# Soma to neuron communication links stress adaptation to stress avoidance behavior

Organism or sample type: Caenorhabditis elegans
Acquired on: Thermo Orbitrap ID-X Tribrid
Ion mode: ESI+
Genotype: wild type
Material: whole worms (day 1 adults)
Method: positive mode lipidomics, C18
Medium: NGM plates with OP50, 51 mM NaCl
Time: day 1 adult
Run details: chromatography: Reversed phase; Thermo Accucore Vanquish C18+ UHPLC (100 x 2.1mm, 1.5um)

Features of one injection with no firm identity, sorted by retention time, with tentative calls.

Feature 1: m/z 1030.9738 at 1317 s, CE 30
picco 109.1015: 48 [C8H13+]
picco 149.1324: 30 [C11H17+]
picco 495.1392: 25
picco 573.9069: 25
picco 603.5316: 56
picco 615.5323: 34
picco 616.5423: 100 [C40H72O4+•]
picco 617.5416: 68
picco 716.6642: 89 [C47H88O4+•]
picco 717.6728: 100 [C47H89O4+]
picco 731.6900: 90 [C48H91O4+]
picco 732.6945: 83
picco 733.7056: 97 [C48H93O4+]
ID: Best ion formula, uncertain: C66H128NO6+.

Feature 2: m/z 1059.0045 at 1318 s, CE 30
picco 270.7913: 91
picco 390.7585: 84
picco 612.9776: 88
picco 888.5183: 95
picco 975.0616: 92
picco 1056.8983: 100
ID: Best ion formula, uncertain: C68H132NO6+. This scan alone may not settle the call. Some main peaks are unassigned, so the spectrum may be mixed.

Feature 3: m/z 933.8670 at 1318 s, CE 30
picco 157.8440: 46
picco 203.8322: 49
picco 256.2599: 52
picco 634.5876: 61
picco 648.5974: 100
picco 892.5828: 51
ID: Best ion formula, uncertain: C59H114NO6+. What was isolated is the M+1 isotope of that ion. The spectrum may be mixed.

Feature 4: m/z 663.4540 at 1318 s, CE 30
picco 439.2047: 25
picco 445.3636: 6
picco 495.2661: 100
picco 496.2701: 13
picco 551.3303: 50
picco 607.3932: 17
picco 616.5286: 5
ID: The ion is C42H64O4P+. This scan alone may not settle the call.

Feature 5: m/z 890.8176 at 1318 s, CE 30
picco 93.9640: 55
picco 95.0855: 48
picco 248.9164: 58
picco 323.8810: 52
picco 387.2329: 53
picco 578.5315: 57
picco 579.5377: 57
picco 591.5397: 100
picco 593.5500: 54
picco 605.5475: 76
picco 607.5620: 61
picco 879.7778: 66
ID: Best ion formula, uncertain: C56H108NO6+.

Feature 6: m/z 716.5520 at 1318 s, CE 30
picco 89.0595: 70 [C4H9O2+]
picco 133.0858: 100 [C6H13O3+]
picco 310.2722: 23
picco 344.6928: 22
ID: Likely formula C36H74O12 ([M+NH4]+, ion C36H78NO12+). Estimated probability 0.72.

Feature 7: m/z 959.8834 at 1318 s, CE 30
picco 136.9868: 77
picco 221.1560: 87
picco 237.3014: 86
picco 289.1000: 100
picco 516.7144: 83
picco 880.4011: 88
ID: Best ion formula, uncertain: C61H116NO6+. What was isolated is the M+1 isotope of that ion.

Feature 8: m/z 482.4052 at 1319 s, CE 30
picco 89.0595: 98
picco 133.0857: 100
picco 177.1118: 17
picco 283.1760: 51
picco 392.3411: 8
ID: [M+NH4]+ of C25H52O7; a weak lead is CCCCCCCCCCCCCOCCOCCOCCOCCOCCOCCO or something close to it. Estimated probability 0.52.
Structure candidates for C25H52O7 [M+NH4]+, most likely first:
CCCCCCCCCCCCCOCCOCCOCCOCCOCCOCCO 32%
other 68%
